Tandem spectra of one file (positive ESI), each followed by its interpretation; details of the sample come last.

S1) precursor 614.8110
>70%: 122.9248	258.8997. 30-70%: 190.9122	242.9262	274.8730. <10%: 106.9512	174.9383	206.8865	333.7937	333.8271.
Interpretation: Reads as inorganic or metal-containing ion. Confidence 0.80. tR 107 s.

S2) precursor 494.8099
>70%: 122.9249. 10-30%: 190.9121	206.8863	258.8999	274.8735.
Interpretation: Reads as inorganic or metal-containing ion. Confidence 0.80. tR 107 s.

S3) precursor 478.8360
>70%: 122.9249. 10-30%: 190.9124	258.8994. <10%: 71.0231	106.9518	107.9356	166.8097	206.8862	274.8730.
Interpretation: Reads as inorganic or metal-containing ion. Confidence 0.80. tR 107 s.

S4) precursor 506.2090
>70%: 93.0552 [C3H9O3+]	163.0603 [C6H11O5+]. 30-70%: 90.0555	145.0497 [C6H9O4+]. 10-30%: 75.0448 [C3H7O2+]	85.0289 [C4H5O2+]	91.0395 [C3H7O3+]	97.0291 [C5H5O2+]	127.0391 [C6H7O3+]	255.1073 [C9H19O8+].
Interpretation: Tentative composition C18H36NO15+. Confidence 0.83. tR 110 s.

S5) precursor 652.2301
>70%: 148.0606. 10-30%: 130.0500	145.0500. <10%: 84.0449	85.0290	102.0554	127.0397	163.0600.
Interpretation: Ranked ion formulas (unconfirmed): C23H42NO20+, score 0.68. If C23H42NO20+: assigned ions: 148.0606 C5H10NO4+, 145.0500 C6H9O4+, 130.0500 C5H8NO3+, 127.0397 C6H7O3+, 102.0554 C4H8NO2+, 85.0290 C4H5O2+, 84.0449 C4H6NO+. tR 111 s.

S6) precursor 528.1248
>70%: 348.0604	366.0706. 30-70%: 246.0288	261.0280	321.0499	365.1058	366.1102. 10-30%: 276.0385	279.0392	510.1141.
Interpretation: Precursor loses H2O to 510.1141, C6H12O6 to 348.0604. tR 111 s.

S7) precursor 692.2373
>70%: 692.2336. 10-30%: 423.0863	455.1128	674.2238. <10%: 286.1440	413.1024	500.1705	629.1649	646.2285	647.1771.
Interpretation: Ranked ion formulas (unconfirmed): C36H38NO13+, score 0.51. If right, neutral C36H37NO13, [M+H]+. If C36H38NO13+: peaks explained: 674.2238 C36H36NO12+, 647.1771 C34H31O13+, 646.2285 C35H36NO11+, 629.1649 C34H29O12+, 500.1705 C29H26NO7+, 455.1128 C27H19O7+, 423.0863 C26H15O6+, 413.1024 C25H17O6+, 286.1440 C17H20NO3+. tR 116 s.

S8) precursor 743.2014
>70%: 383.0951 [C15H20NaO10+]. 10-30%: 185.0423 [C6H10NaO5+]	221.0426 [C9H10NaO5+]. <10%: 188.0703	333.7137	333.7541.
Interpretation: Tentative composition C30H40NaO20+. Confidence 0.90. tR 198 s.

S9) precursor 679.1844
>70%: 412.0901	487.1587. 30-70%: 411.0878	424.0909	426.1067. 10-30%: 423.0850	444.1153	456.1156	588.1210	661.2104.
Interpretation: Ion formula C29H36NaO17+; adduct and structure open. A better scan would help confirm this. tR 202 s.

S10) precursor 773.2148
>70%: 303.0502 [C15H11O7+]. 10-30%: 85.0290 [C4H5O2+]	465.1033 [C21H21O12+]. <10%: 71.0499 [C4H7O+]	129.0548.
Interpretation: Ion C33H41O21+, likely [M+H]+ of C33H40O21; structure open. Class: Flavonoids. Confidence 1.00. tR 207 s.
Possible structures for C33H40O21 [M+H]+ (probability): CC1OC(OC2C(Oc3c(-c4ccc(O)c(O)c4)oc4cc(OC5OC(CO)C(O)C(O)C5O)cc(O)c4c3=O)OC(CO)C(O)C2O)C(O)C(O)C1O (0.08) | CC1OC(OCC2OC(Oc3c(-c4ccc(O)cc4)oc4cc(O)c(OC5OC(CO)C(O)C(O)C5O)c(O)c4c3=O)C(O)C(O)C2O)C(O)C(O)C1O (0.04) | CC1OC(OCC2OC(Oc3cc(O)c4c(=O)c(OC5OC(CO)C(O)C(O)C5O)c(-c5ccc(O)c(O)c5)oc4c3)C(O)C(O)C2O)C(O)C(O)C1O (0.03) | something else (0.85)

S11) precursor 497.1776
>70%: 317.1135 [C16H17N2O5+]	335.1239 [C16H19N2O6+]. 30-70%: 150.0552 [C8H8NO2+]. 10-30%: 246.1127 [C14H16NO3+]	287.1027 [C15H15N2O4+]	289.1187 [C15H17N2O4+]	299.1034 [C16H15N2O4+]. <10%: 69.0707 [C5H9+]	181.0493 [C9H9O4+]	218.1179 [C13H16NO2+].
Interpretation: Ion C22H29N2O11+, likely [M+H]+ of C22H28N2O11; structure open. Confidence 0.71. tR 217 s.

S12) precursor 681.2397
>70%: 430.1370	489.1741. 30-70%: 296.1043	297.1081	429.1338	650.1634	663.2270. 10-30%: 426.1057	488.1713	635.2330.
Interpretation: Tentative composition C30H42NaO16+. A better scan would help confirm this. tR 220 s.

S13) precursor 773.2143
>70%: 303.0502 [C15H11O7+]. 30-70%: 465.1034 [C21H21O12+]. 10-30%: 85.0291 [C4H5O2+]. <10%: 71.0499 [C4H7O+]	129.0549.
Interpretation: Ion C33H41O21+, likely [M+H]+ of C33H40O21; structure open. Class: Flavonoids. Confidence 1.00. tR 236 s.
Possible structures for C33H40O21 [M+H]+ (probability): CC1OC(OC2C(Oc3c(-c4ccc(O)c(O)c4)oc4cc(OC5OC(CO)C(O)C(O)C5O)cc(O)c4c3=O)OC(CO)C(O)C2O)C(O)C(O)C1O (0.08) | CC1OC(OCC2OC(Oc3c(-c4ccc(O)cc4)oc4cc(O)c(OC5OC(CO)C(O)C(O)C5O)c(O)c4c3=O)C(O)C(O)C2O)C(O)C(O)C1O (0.04) | CC1OC(OCC2OC(Oc3cc(O)c4c(=O)c(OC5OC(CO)C(O)C(O)C5O)c(-c5ccc(O)c(O)c5)oc4c3)C(O)C(O)C2O)C(O)C(O)C1O (0.03) | something else (0.85)

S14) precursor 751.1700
>70%: 751.1698 [C31H36NaO20+ precursor]. 30-70%: 583.1271 [C23H28NaO16+]. 10-30%: 181.0498 [C9H9O4+]	439.0833 [C17H20NaO12+]. <10%: 245.2601	271.0455 [C11H11O8+]	415.0842 [C15H20NaO12+]	532.4787	702.5161	747.7196.
Interpretation: Tentative composition C31H36NaO20+. Confidence 0.77. tR 238 s.

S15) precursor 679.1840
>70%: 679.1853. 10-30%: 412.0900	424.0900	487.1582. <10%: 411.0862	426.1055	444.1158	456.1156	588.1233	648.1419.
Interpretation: Ion formula C29H36NaO17+; adduct and structure open. A better scan would help confirm this. tR 245 s.

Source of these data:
Species: Berberis aquifolium
Acquired on: Orbitrap Fusion
Study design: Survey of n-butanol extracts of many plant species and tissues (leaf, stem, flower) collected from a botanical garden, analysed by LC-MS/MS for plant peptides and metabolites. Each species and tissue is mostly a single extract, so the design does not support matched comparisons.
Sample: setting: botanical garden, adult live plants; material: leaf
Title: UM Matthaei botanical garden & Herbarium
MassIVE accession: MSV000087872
